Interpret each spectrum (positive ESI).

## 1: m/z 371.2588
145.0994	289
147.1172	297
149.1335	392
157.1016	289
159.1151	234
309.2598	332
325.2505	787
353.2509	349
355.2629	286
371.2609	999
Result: By mass alone: 157.1016 C12H13+, 147.1172 C11H15+. tR 307 s.

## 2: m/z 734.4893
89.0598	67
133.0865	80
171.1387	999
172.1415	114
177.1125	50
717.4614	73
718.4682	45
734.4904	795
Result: Tentative composition C34H72NO15+. This ion alone may not settle the call. tR 300 s.

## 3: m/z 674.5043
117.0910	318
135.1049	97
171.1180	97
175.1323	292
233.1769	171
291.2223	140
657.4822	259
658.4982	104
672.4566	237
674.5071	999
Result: Ion formula C33H72NO12+; adduct and structure open. A better scan would help confirm this. tR 318 s.

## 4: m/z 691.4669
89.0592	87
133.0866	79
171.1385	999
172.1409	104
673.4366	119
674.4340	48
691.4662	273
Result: [M+NH4]+ of C32H64O14; best candidate, uncertain: CCCCCCCC(=O)OCCOCCOCCOCCOCCOCCOCCOCCOCCOCCOCCOCCO. Class: Fatty Acyls. What was isolated is the M+1 isotope of that ion. tR 302 s.

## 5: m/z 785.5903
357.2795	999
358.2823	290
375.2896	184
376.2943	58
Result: Ion formula C48H81O8+; adduct and structure open. A better scan would help confirm this. tR 318 s.
Peak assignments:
- 357.2795 C24H37O2+
- 375.2896 C24H39O3+

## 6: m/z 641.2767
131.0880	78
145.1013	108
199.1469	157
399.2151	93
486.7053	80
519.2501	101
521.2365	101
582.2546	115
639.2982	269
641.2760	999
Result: By mass alone: 145.1013 C11H13+. tR 316 s.

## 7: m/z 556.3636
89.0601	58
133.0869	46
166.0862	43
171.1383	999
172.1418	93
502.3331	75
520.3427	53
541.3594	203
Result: Ion formula C33H50NO6+; adduct and structure open. A better scan would help confirm this. tR 298 s.
Peak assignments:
- 166.0862 C9H12NO2+
- 171.1383 C10H19O2+
- 520.3427 C33H46NO4+ (loss of 2 H2O)

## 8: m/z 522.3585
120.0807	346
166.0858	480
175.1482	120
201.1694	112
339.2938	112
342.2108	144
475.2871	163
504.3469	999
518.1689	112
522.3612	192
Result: Ion C33H48NO4+, likely [M+H]+ of C33H47NO4; structure open. Class: Steroids and steroid derivatives. tR 331 s.
Chance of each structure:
- CC(CCC(=O)NC(Cc1ccccc1)C(=O)O)C1CCC2C3CC=C4CC(O)CCC4(C)C3CCC12C as [M+H]+, p=0.30
- Phenylalanine conjugated chenodeoxycholic acid, CC(CCC(=O)NC(Cc1ccccc1)C(=O)O)C1CCC2C3C(O)CC4CC(O)CCC4(C)C3CCC12C as [M+H-H2O]+, p=0.15
- CC(CCC(=O)NC(Cc1ccccc1)C(=O)O)C1CCC2C3CCC4CC(=O)CCC4(C)C3CCC12C as [M+H]+ (in silico), p=0.03
- other, p=0.52
Peak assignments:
- 120.0807 C8H10N+
- 166.0858 C9H12NO2+
- 175.1482 C13H19+
- 504.3469 C33H46NO3+ (loss of H2O)
- 522.3612 precursor

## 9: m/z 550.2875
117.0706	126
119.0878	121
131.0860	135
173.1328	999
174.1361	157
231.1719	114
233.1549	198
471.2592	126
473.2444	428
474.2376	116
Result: Tentative composition C25H44NO12+. A better scan would help confirm this. tR 305 s.
Peak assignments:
- 117.0706 C9H9+
- 131.0860 C10H11+
- 173.1328 C13H17+
- 471.2592 C24H39O9+ (loss of CH5NO3)

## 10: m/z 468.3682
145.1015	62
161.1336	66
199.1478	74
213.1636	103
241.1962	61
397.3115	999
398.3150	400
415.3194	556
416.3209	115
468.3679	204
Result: Ion formula C27H50NO5+; adduct and structure open. A better scan would help confirm this. tR 327 s.

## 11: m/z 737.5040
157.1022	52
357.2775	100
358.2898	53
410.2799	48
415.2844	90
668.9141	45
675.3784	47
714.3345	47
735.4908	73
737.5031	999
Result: Tentative composition C36H74NaO13+. This ion alone may not settle the call. tR 333 s.

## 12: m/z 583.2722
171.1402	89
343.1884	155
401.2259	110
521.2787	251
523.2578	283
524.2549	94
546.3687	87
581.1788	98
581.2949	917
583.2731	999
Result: Tentative composition C27H44NaO12+. A better scan would help confirm this. tR 329 s.

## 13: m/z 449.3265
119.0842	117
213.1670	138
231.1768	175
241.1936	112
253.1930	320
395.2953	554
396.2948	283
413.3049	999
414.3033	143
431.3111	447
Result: Tentative composition C27H45O5+. A better scan would help confirm this. tR 308 s.
Chance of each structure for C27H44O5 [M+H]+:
- Agigenin, CC1CCC2(OC1)OC1CC3C4CC(O)C5CC(O)C(O)CC5(C)C4CCC3(C)C1C2C, p=0.14
- CC1CCC2(OC1)OC1CC3C4CCC5CC(O)CCC5(C)C4C(O)C(O)C3(C)C1C2C, p=0.10
- Digitogenin, CC1CCC2(OC1)OC1C(O)C3C4CCC5CC(O)C(O)CC5(C)C4CCC3(C)C1C2C, p=0.05
- CC1CCC2(OC1)OC1CC3C4C(O)C(O)C5CC(O)CCC5(C)C4CCC3(C)C1C2C, p=0.04
- CC1CCC2(OC1)OC1CC3C4CCC5CC(O)C(O)CC5(C)C4C(O)CC3(C)C1C2C, p=0.04
- other, p=0.63
Peak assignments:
- 241.1936 C18H25+
- 395.2953 C27H39O2+ (loss of 3 H2O)
- 413.3049 C27H41O3+ (loss of 2 H2O)

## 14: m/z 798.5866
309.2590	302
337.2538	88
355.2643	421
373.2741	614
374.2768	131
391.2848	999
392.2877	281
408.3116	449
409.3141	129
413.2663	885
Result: Tentative composition C48H80NO8+. This ion alone may not settle the call. tR 304 s.
Peak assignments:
- 373.2741 C24H37O3+
- 391.2848 C24H39O4+
- 408.3116 C24H42NO4+
- 413.2663 C26H37O4+

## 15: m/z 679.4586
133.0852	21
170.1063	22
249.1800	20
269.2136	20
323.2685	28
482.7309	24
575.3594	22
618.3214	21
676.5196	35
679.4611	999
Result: Tentative composition C33H68NaO12+. This ion alone may not settle the call. tR 318 s.

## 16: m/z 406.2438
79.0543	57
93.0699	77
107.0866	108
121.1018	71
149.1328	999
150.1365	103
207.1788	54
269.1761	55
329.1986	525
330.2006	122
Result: Tentative composition C19H36NO8+. A better scan would help confirm this. tR 314 s.
Peak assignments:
- 79.0543 C6H7+
- 93.0699 C7H9+
- 121.1018 C9H13+
- 149.1328 C11H17+

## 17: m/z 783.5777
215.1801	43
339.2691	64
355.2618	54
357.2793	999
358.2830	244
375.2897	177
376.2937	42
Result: Tentatively CC(CCC(=O)O)C1CCC2C3C(O)CC4CC(OC(=O)CCC(C)C5CCC6C7C(O)CC8CC(O)CCC8(C)C7CC(O)C56C)CCC4(C)C3CCC12C or a related isomer (C48H78O8, [M+H]+). tR 324 s.
Chance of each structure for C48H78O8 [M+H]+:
- CC(CCC(=O)O)C1CCC2C3C(O)CC4CC(OC(=O)CCC(C)C5CCC6C7C(O)CC8CC(O)CCC8(C)C7CC(O)C56C)CCC4(C)C3CCC12C, p=0.38
- CC(CCC(=O)OC1CCC2(C)C(C1)CC(O)C1C2CC(O)C2(C)C(C(C)CCC(=O)O)CCC12)C1CCC2C3CCC4CC(O)CCC4(C)C3CC(O)C12C, p=0.10
- CC(CCC(=O)OC1CCC2(C)C(C1)CC(O)C1C2CC(O)C2(C)C(C(C)CCC(=O)O)CCC12)C1CCC2C3C(O)CC4CC(O)CCC4(C)C3CCC12C, p=0.07
- other, p=0.45
Peak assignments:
- 339.2691 C24H35O+
- 355.2618 C24H35O2+
- 357.2793 C24H37O2+
- 375.2897 C24H39O3+

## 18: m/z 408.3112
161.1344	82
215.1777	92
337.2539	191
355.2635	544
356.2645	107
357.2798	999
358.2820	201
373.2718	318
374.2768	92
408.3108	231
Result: Ion formula C24H42NO4+; adduct and structure open. A better scan would help confirm this. tR 324 s.

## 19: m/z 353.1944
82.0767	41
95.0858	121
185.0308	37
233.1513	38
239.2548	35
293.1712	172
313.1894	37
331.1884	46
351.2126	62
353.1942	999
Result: Tentative composition C17H30NaO6+. tR 333 s.

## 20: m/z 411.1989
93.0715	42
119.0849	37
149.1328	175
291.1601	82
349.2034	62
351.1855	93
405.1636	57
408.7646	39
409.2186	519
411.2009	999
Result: By mass alone: 149.1328 C11H17+, 119.0849 C9H11+. tR 312 s.

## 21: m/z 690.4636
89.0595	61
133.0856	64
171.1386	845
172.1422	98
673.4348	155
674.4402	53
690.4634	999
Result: Tentative composition C32H68NO14+. A better scan would help confirm this. tR 299 s.

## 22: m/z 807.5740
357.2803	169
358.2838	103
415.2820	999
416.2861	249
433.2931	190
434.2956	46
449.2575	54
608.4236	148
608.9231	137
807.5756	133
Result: Ion formula C48H80NaO8+; adduct and structure open. A better scan would help confirm this. tR 320 s.

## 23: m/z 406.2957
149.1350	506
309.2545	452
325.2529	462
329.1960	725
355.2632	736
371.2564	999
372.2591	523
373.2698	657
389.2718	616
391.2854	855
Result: Ion formula C24H40NO4+; adduct and structure open. tR 307 s.

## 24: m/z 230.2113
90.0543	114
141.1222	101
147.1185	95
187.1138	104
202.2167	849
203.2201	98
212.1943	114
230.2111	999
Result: Ion C13H28NO2+, likely [M+H]+ of C13H27NO2; structure open. A better scan would help confirm this. tR 309 s.
Peak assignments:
- 90.0543 C3H8NO2+ (loss of C10H20)
- 202.2167 C12H28NO+ (loss of CO)
- 230.2111 precursor

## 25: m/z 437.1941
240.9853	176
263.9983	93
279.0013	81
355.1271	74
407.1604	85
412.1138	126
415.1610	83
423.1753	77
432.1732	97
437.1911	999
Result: Tentative composition C24H30NaO6+. A better scan would help confirm this. tR 311 s.

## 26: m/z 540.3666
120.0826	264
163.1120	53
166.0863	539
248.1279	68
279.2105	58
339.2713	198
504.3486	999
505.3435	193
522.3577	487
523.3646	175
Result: [M+H]+ of C33H49NO5; probably Phe-DCA, CC(CCC(=O)NC(Cc1ccccc1)C(=O)O)C1CCC2C3CCC4CC(O)CCC4(C)C3CC(O)C12C or a near isomer. Class: Steroids and steroid derivatives. tR 331 s.
Peak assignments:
- 163.1120 C11H15O+
- 166.0863 C9H12NO2+
- 248.1279 C14H18NO3+
- 279.2105 C21H27+
- 504.3486 C33H46NO3+ (loss of 2 H2O)
- 522.3577 C33H48NO4+ (loss of H2O)
- 523.3646 C33H49NO4+•

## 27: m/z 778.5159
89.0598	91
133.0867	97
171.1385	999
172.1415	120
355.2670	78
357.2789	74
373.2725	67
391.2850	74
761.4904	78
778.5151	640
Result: [M+NH4]+ of C36H72O16, probably CCCCCCCC(=O)OCCOCCOCCOCCOCCOCCOCCOCCOCCOCCOCCOCCOCCOCCO. Class: Fatty Acyls. tR 301 s.
Chance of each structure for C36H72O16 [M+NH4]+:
- CCCCCCCC(=O)OCCOCCOCCOCCOCCOCCOCCOCCOCCOCCOCCOCCOCCOCCO, p=0.71
- CCCCC(CC)C(=O)OCCOCCOCCOCCOCCOCCOCCOCCOCCOCCOCCOCCOCCOCCO, p=0.04
- other, p=0.25
Peak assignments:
- 89.0598 C4H9O2+ (piece *CCOCCO)
- 171.1385 C10H19O2+ (piece *CCOC(=O)CCCCCCC)
- 357.2789 C24H37O2+
- 373.2725 C24H37O3+
- 391.2850 C24H39O4+
- 761.4904 C36H73O16+ (loss of NH3)
- 778.5151 precursor

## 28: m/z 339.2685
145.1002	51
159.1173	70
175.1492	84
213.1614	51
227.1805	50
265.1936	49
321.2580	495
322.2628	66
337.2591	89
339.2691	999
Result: Tentative composition C24H35O+. tR 322 s.
Peak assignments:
- 145.1002 C11H13+ (loss of C13H22O)
- 159.1173 C12H15+ (loss of C12H20O)
- 265.1936 C20H25+ (loss of C4H10O)
- 321.2580 C24H33+ (loss of H2O)
- 339.2691 precursor

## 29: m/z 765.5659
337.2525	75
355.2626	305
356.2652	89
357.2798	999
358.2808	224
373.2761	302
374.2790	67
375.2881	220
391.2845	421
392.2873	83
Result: Tentative composition C48H77O7+. tR 299 s.
Peak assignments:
- 337.2525 C24H33O+
- 355.2626 C24H35O2+
- 357.2798 C24H37O2+
- 375.2881 C24H39O3+
- 391.2845 C24H39O4+

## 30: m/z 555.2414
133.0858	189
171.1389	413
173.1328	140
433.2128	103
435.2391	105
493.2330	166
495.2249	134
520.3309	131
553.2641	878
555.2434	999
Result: By mass alone: 173.1328 C13H17+. tR 306 s.

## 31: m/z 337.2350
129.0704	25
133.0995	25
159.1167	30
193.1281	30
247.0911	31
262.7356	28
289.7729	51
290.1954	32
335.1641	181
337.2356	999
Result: Tentative composition C18H34NaO4+. This spectrum alone may not be enough to confirm it. tR 311 s.

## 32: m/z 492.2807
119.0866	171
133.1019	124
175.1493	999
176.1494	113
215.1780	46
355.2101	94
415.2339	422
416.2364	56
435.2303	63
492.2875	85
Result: Ion formula C23H42NO10+; adduct and structure open. A better scan would help confirm this. tR 326 s.

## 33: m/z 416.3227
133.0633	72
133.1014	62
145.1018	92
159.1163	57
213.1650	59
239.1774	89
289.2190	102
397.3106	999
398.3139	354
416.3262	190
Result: By mass alone: 159.1163 C12H15+. tR 329 s.

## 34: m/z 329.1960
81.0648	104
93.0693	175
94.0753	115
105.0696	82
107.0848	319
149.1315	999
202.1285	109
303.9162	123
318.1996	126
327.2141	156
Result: Tentative composition C17H29O6+. tR 313 s.
Peak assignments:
- 93.0693 C7H9+
- 105.0696 C8H9+
- 107.0848 C8H11+
- 149.1315 C11H17+ (loss of C6H12O6)

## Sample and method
Sample origin: Homo sapiens
Acquired on: maXis
Study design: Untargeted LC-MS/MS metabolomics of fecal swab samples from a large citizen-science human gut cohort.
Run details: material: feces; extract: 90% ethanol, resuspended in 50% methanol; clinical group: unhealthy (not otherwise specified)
Study: AmericanGut3K dataset
Tags: Fecal
MassIVE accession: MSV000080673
